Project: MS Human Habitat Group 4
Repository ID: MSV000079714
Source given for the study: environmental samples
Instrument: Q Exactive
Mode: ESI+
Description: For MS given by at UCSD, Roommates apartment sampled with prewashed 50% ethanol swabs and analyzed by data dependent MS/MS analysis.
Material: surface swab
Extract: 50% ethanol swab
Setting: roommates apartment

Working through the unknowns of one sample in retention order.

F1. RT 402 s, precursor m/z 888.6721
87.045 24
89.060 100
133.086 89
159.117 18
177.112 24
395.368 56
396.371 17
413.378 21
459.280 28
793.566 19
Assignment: Fragments with one fitting formula: 159.117 C12H15+, 133.086 C6H13O3+, 89.060 C4H9O2+, 87.045 C4H7O2+.

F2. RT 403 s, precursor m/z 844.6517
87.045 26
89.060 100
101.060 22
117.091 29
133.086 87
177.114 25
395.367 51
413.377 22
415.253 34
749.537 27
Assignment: Fragments with one fitting formula: 133.086 C6H13O3+, 117.091 C6H13O2+, 101.060 C5H9O2+, 89.060 C4H9O2+, 87.045 C4H7O2+.

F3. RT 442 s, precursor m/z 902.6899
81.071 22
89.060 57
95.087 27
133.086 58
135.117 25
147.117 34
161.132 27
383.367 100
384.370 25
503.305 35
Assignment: Fragments with one fitting formula: 147.117 C11H15+, 135.117 C10H15+, 133.086 C6H13O3+, 89.060 C4H9O2+.

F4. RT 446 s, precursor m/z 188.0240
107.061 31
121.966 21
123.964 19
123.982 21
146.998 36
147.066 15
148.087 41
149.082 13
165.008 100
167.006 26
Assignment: Likely iron adduct ion: FeC5H12N2O2+.

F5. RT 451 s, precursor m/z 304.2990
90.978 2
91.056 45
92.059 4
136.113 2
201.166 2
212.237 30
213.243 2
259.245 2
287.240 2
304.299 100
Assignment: The ion is C21H38N+. A better scan would help confirm this.

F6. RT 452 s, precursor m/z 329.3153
90.978 3
268.236 5
268.263 100 C17H34NO+ (loss of C2H7NO)
269.267 22
329.317 11 C19H41N2O2+ precursor
Assignment: [M+H]+ of C19H40N2O2; probably N,N-dimethyl-3-(tetradecanoylamino)propan-1-amine oxide, CCCCCCCCCCCCCC(=O)NCCC[N+](C)(C)[O-] or a near isomer. Class: Fatty Acyls. A better scan would help confirm this.
Chance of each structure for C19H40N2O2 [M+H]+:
N,N-dimethyl-3-(tetradecanoylamino)propan-1-amine oxide, CCCCCCCCCCCCCC(=O)NCCC[N+](C)(C)[O-]: 0.74
other: 0.26

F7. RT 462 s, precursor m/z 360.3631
91.056 22
119.086 100 C9H11+
120.089 11
163.077 5
240.269 15 C16H34N+
268.304 9
360.363 80 C25H46N+ precursor
Assignment: Best ion formula, uncertain: C25H46N+. The call may need more than this one scan.
Chance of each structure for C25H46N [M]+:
Cetalkonium, CCCCCCCCCCCCCCCC[N+](C)(C)Cc1ccccc1: 0.51
other: 0.49

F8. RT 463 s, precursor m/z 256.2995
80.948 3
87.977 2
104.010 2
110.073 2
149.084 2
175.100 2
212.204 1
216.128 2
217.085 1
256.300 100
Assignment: The ion is C17H38N+. A better scan would help confirm this.

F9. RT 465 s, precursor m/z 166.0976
83.061 13 C4H7N2+ (loss of C4H5NO)
107.061 3
123.092 5 C7H11N2+ (loss of HNCO)
124.087 100 C6H10N3+ (loss of C2H2O)
125.071 9 C6H9N2O+ (loss of C2H3N)
125.082 26
125.090 7
148.087 8 C8H10N3+ (loss of H2O)
149.071 4 C8H9N2O+ (loss of NH3)
166.097 36 C8H12N3O+ precursor
Assignment: C8H12N3O+; most likely C8H11N3O as [M+H]+. No structure assigned.
Chance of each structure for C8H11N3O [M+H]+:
N-(2,5-dimethylpyrimidin-4-yl)acetamide, CC(=O)Nc1nc(C)ncc1C (in silico): 0.09
CC(=O)Nc1cnc(C)nc1C (in silico): 0.04
CC(=O)Nc1nc(C)cnc1C (in silico): 0.04
other: 0.83

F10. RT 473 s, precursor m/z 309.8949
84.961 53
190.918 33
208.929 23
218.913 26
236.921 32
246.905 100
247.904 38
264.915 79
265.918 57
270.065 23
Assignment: Likely inorganic or metal-containing ion.

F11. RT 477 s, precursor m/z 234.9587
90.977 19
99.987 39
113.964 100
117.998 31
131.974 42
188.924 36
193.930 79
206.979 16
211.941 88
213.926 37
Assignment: Likely inorganic or metal-containing ion.

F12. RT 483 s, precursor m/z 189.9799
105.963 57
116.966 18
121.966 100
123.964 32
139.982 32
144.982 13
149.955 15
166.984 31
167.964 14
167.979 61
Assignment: Likely inorganic or metal-containing ion.

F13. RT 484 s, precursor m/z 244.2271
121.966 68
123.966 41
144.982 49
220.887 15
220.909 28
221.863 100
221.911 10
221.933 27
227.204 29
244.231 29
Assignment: Best ion formula, uncertain: C14H30NO2+. Much of the strong signal is not assigned to this ion.

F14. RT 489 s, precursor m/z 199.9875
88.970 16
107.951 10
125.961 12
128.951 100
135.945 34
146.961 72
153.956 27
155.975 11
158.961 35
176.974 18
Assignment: Likely inorganic or metal-containing ion.

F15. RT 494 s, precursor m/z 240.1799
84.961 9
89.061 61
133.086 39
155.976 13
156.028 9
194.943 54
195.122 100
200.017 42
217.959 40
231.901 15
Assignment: C10H26NO5+; most likely C10H22O5 as [M+NH4]+. No structure assigned.
